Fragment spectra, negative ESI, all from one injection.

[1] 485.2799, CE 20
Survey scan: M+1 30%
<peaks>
(179.0222 1)
(280.1135 4)
(282.1315 1)
(371.1375 2)
(406.2926 3)
(415.0495 3)
(421.2991 1)
(425.2222 1) (C26H34O3P- (C3H8O lost))
(453.2319 2)
(469.1832 2)
(469.2477 18) (C28H38O4P- (CH4 lost))
(470.2564 9)
(471.2409 2)
(485.2801 100) (precursor)
</peaks>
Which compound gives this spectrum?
[M-H]- of C29H43O4P; best candidate, uncertain: CC(C)(C)c1cc2c(c(C(C)(C)C)c1)OP(=O)(O)Oc1c(cc(C(C)(C)C)cc1C(C)(C)C)C2. This scan alone may not settle the call. Confidence 0.58. It comes off at 111 s.
Possible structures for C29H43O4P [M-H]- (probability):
  0.58 CC(C)(C)c1cc2c(c(C(C)(C)C)c1)OP(=O)(O)Oc1c(cc(C(C)(C)C)cc1C(C)(C)C)C2
  0.42 none of these

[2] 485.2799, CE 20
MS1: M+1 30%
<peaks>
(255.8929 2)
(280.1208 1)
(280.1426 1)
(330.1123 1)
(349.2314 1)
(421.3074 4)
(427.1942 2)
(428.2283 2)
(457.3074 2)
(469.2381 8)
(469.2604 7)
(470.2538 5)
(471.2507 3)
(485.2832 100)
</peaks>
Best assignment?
Tentative composition C29H42O4P-. This scan alone may not settle the call. It comes off at 111 s.

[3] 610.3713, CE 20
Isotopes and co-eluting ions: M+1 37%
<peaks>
(151.0187 31)
(171.1384 28) (C10H19O2-)
(217.8976 27)
(499.9607 18)
(550.8722 16)
(551.3704 100) (C28H56O8P- (CHNO2 lost))
</peaks>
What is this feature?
A weak lead: PE 22:0, C27H54NO8P, [M+CH3COO]-. Confidence 0.59. It comes off at 131 s.

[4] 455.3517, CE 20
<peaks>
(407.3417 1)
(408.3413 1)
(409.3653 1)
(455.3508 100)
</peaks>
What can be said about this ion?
Ion formula C30H47O3-; adduct and structure open. It comes off at 140 s.

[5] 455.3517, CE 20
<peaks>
(407.3318 3) (C29H43O- (CH4O2 lost))
(409.3650 1)
(410.3512 1)
(455.3500 100) (precursor)
</peaks>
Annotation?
Tentative composition C30H47O3-. This scan alone may not settle the call. Confidence 0.78. It comes off at 141 s.

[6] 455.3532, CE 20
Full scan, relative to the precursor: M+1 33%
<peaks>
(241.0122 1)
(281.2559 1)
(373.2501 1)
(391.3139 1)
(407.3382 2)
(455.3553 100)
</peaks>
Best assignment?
Tentative composition C30H47O3-. It comes off at 141 s.

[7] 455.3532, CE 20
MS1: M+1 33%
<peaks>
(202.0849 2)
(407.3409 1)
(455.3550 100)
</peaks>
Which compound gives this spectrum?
Ion formula C30H47O3-; adduct and structure open. This scan alone may not settle the call. It comes off at 141 s.

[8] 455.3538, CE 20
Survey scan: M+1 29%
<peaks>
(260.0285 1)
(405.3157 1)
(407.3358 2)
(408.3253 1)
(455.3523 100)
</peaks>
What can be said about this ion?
Ion formula C30H47O3-; adduct and structure open. This scan alone may not settle the call. It comes off at 143 s.

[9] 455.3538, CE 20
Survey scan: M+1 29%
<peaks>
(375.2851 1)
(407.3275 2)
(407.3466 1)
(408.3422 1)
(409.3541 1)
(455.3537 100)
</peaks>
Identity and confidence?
Tentative composition C30H47O3-. This scan alone may not settle the call. It comes off at 143 s.

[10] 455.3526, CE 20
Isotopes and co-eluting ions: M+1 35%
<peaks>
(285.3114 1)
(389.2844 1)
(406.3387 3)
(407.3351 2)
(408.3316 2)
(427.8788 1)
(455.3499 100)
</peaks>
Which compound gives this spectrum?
Tentative composition C30H47O3-. It comes off at 144 s.

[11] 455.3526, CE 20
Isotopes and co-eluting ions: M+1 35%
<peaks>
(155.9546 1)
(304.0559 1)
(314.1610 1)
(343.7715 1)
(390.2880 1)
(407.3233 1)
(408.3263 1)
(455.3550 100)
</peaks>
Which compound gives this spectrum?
Tentative composition C30H47O3-. It comes off at 144 s.

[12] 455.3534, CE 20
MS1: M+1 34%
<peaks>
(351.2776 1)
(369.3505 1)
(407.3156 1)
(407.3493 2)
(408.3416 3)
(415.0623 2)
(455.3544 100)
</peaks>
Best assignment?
Likely formula C30H48O3 ([M-H]-, ion C30H47O3-). It comes off at 144 s.

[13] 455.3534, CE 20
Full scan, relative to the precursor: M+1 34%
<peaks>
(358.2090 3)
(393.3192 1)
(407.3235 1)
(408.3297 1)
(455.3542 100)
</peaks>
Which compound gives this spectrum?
Ion formula C30H47O3-; adduct and structure open. It comes off at 145 s.

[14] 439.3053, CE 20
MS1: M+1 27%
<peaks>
(108.0248 7)
(109.0280 3)
(149.0244 1)
(261.2123 2)
(263.2380 7) (C18H31O-)
(279.2665 22)
(280.2704 3)
(298.2429 1)
(305.2504 100) (C20H33O2-)
(306.2525 19)
(307.2496 2)
(308.2573 1)
(323.2512 1)
(379.2891 1)
</peaks>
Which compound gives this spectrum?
Tentative composition C25H43O6-. This ion alone may not settle the call. Confidence 0.63. It comes off at 149 s.

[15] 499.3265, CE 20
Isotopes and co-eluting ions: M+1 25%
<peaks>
(264.2310 3)
(279.2678 35) (C19H35O-)
(281.2465 22) (C18H33O2-)
(299.2643 5)
(305.2466 100) (C20H33O2-)
(305.3183 10)
(306.2414 10)
(306.2597 4)
(307.2890 4)
(364.6974 3)
(439.3230 3)
(439.4368 5)
(440.3233 13)
(441.3103 4)
</peaks>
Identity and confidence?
Tentative composition C27H47O8-. It comes off at 149 s.

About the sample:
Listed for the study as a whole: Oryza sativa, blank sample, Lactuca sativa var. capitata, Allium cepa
Acquired on: Waters Xevo G2 Q-Tof
Sample: organism: Sesamum indicum; tissue: leaf, stem; growth med: soil (promix and vermiculite)
Dataset: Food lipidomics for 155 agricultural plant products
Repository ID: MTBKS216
